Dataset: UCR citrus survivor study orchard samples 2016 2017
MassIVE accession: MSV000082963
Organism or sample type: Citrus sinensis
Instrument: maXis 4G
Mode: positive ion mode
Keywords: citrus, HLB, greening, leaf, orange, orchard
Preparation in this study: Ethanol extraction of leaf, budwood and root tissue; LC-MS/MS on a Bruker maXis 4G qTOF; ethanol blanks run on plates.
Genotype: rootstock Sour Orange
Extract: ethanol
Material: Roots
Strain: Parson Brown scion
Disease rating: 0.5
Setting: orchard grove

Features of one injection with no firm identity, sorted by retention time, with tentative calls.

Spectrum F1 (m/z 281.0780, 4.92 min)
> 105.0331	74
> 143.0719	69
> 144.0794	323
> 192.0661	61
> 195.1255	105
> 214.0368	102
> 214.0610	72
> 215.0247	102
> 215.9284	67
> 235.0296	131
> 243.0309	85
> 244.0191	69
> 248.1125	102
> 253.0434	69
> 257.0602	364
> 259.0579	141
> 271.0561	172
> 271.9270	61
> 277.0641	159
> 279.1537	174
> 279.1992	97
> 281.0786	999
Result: Best ion formula, uncertain: C15H14NaO4+. Another ion of the same compound would help confirm this. Much of the strong signal is not assigned to this ion.

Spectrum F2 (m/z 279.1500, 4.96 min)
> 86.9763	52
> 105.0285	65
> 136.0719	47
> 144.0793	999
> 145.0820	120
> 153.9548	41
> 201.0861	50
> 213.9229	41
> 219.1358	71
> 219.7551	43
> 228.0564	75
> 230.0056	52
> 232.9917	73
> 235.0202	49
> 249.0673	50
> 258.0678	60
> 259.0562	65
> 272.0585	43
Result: C18H19N2O+; most likely C18H18N2O as [M+H]+. No structure assigned. This scan alone may not settle the call.
Candidates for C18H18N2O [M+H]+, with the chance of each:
N-[2-(1H-indol-3-yl)ethyl]-2-phenylacetamide, O=C(Cc1ccccc1)NCCc1c[nH]c2ccccc12 15%
other 85%
Peak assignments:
144.0793 = C10H10N+

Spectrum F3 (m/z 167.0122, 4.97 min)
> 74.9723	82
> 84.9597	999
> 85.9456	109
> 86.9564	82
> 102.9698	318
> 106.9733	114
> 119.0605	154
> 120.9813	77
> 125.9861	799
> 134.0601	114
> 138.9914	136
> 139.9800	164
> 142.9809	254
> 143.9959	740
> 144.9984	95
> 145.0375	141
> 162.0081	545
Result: Likely inorganic or metal-containing ion.

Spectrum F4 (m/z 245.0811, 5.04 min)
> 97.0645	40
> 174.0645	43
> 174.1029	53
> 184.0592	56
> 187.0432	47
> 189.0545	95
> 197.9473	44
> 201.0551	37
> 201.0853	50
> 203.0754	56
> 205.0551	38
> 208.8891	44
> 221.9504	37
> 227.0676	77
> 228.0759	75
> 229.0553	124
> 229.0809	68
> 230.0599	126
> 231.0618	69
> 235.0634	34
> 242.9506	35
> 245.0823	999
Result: Best ion formula, uncertain: C14H13O4+.

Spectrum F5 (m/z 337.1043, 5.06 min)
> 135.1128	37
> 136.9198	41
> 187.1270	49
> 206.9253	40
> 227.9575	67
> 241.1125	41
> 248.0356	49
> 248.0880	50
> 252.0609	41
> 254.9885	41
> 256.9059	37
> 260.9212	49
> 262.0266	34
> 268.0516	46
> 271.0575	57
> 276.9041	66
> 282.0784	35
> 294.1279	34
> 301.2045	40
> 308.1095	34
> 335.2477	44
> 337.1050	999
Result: Best ion formula, uncertain: C18H18NaO5+. Another ion of the same compound would help confirm this.

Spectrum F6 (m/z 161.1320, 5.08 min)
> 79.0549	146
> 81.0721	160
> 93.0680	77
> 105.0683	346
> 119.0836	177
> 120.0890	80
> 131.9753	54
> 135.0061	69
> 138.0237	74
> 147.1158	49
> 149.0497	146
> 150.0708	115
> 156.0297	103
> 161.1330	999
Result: Best ion formula, uncertain: C12H17+.

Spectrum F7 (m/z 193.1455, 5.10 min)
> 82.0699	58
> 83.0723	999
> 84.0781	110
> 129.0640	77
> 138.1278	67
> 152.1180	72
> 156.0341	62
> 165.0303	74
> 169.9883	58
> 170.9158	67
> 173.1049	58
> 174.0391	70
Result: Low-mass fragments fit 138.1278 C9H16N+. Tentative formulas, best first: C10H17N4+ (42% of fragment height). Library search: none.

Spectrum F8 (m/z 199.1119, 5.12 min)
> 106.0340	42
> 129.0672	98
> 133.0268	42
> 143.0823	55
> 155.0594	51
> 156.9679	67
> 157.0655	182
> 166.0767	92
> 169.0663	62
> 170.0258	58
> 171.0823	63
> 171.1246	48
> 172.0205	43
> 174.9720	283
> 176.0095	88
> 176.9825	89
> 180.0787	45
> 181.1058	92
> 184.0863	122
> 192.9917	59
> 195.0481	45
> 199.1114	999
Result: Best ion formula, uncertain: C14H15O+.

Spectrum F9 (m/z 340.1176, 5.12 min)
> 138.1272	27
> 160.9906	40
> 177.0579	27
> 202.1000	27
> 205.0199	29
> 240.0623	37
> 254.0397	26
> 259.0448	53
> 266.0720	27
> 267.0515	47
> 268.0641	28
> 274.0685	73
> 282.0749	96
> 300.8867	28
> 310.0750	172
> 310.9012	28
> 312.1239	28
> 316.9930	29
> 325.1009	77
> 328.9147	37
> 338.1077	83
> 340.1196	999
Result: Best ion formula, uncertain: C19H18NO5+.

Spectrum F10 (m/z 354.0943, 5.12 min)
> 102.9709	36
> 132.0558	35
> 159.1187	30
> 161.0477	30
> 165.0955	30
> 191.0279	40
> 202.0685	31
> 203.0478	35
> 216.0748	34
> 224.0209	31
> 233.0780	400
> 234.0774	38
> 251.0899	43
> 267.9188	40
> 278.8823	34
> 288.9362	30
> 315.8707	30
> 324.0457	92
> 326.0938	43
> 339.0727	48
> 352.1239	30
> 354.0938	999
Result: C17H17NNaO6+; most likely C17H17NO6 as [M+Na]+. No structure assigned. Another ion of the same compound would help confirm this.
Peak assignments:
354.0938 = C17H17NNaO6+ precursor
324.0457 = C15H11NNaO6+ (C2H6 lost)
234.0774 = C12H12NO4+
233.0780 = C11H14NaO4+

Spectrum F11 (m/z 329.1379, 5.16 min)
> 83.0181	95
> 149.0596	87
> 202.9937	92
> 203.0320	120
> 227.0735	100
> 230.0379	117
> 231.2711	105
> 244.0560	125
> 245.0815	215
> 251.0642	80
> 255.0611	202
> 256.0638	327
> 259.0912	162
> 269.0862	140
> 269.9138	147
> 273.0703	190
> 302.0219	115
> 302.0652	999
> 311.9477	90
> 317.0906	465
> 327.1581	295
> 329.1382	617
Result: Best ion formula, uncertain: C19H21O5+. Another ion of the same compound would help confirm this. Much of the strong signal is not assigned to this ion.

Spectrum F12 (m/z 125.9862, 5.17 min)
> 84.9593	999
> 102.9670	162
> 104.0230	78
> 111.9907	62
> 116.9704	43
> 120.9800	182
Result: Probably not a sample metabolite as such: calcium adduct ion, CaC3H4NO2+.

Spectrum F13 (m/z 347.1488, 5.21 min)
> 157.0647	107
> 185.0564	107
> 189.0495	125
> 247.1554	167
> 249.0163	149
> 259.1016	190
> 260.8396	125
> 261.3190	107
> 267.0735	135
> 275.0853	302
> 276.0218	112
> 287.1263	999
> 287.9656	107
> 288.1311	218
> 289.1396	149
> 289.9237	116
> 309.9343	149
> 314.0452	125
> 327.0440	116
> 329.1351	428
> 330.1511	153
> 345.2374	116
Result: Best ion formula, uncertain: C19H23O6+. Much of the strong signal is not assigned to this ion.

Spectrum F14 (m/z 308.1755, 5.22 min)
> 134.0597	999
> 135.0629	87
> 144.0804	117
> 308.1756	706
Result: [M+H]+ of C19H21N3O, probably Evodiamide, CNc1ccccc1C(=O)N(C)CCc1c[nH]c2ccccc12.
Candidates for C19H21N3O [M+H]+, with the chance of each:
Evodiamide, CNc1ccccc1C(=O)N(C)CCc1c[nH]c2ccccc12 74%
other 26%
Peak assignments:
308.1756 = C19H22N3O+ precursor
144.0804 = C10H10N+ (*CCc1c[nH]c2ccccc12)
134.0597 = C8H8NO+ (*C(=O)c1ccccc1NC)

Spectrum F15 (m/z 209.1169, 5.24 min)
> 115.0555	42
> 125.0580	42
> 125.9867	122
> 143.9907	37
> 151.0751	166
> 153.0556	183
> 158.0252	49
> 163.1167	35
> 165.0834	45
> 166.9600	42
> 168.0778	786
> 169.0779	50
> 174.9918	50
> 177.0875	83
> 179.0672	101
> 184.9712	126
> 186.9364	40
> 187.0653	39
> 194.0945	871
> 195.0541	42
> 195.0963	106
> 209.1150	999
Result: C12H17O3+; most likely C12H16O3 as [M+H]+. No structure assigned. This scan alone may not settle the call.
Candidates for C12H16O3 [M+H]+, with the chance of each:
Elemicin, C=CCc1cc(OC)c(OC)c(OC)c1 23%
gamma-Asarone, C=CCc1cc(OC)c(OC)cc1OC 14%
alpha-Asarone, CC=Cc1cc(OC)c(OC)cc1OC 12%
1,3,5-trimethoxy-2-prop-2-enylbenzene, C=CCc1c(OC)cc(OC)cc1OC 3%
other 48%
Peak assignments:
209.1150 = C12H17O3+ precursor
153.0556 = C8H9O3+ (C4H8 lost)
151.0751 = C9H11O2+ (C3H6O lost)
115.0555 = C9H7+ (C3H10O3 lost)

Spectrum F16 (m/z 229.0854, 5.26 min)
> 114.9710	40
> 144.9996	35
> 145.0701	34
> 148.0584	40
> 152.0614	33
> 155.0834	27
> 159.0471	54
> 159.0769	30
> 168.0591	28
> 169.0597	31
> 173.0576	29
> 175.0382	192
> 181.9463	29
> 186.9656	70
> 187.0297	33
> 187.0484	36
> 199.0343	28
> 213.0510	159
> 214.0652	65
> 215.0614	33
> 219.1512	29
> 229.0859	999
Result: The ion is C14H13O3+.

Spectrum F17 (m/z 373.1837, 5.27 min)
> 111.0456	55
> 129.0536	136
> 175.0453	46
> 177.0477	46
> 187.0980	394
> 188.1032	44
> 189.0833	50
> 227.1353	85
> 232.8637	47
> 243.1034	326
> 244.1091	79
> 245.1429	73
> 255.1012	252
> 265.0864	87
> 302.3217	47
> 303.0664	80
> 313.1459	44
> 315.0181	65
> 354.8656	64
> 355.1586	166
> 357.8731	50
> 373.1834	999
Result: Best ion formula, uncertain: C18H29O8+. This scan alone may not settle the call.

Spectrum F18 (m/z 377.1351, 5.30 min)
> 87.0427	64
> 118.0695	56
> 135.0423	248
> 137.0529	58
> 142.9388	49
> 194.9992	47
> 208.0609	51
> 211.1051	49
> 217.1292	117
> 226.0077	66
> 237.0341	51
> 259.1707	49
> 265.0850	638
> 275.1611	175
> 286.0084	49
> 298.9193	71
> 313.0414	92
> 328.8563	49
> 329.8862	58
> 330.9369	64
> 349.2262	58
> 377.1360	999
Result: Best ion formula, uncertain: C21H22NaO5+.
Peak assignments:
377.1360 = C21H22NaO5+ precursor
135.0423 = C6H8NaO2+
87.0427 = C4H7O2+

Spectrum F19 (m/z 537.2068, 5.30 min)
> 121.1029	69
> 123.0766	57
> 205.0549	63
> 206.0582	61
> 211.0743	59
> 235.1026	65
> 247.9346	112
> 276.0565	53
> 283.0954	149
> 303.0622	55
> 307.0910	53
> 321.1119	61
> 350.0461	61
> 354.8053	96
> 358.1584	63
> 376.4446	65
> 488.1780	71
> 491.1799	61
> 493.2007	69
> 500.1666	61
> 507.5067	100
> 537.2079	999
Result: Best ion formula, uncertain: C30H33O9+. This scan alone may not settle the call.

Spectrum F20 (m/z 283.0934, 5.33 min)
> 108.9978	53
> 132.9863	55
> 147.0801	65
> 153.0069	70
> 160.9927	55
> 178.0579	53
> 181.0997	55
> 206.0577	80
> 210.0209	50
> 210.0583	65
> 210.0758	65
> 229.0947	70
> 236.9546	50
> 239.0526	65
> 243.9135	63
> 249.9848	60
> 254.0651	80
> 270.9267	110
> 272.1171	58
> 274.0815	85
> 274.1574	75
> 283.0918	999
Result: The ion is C15H16NaO4+. Another ion of the same compound would help confirm this.

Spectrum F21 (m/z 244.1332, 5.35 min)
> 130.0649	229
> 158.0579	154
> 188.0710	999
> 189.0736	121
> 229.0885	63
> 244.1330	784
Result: C15H18NO2+; most likely C15H17NO2 as [M+H]+. No structure assigned. Likely class: Quinolines and derivatives.
Candidates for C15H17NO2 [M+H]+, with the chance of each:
Atanine, COc1c(CC=C(C)C)c(=O)[nH]c2ccccc12 46%
2-methoxy-3-(3-methylbut-2-enyl)-1H-quinolin-4-one, COc1[nH]c2ccccc2c(=O)c1CC=C(C)C 4%
other 50%
Peak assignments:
244.1330 = C15H18NO2+ precursor
188.0710 = C11H10NO2+ (C4H8 lost)
130.0649 = C9H8N+

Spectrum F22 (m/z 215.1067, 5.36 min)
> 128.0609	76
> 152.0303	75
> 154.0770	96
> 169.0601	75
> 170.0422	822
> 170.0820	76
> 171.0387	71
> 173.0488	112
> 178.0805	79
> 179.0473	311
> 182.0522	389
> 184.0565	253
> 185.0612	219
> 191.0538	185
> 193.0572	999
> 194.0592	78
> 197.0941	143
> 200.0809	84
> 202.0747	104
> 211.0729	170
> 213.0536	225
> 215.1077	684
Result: The ion is C14H15O2+. This scan alone may not settle the call. Much of the strong signal is not assigned to this ion.
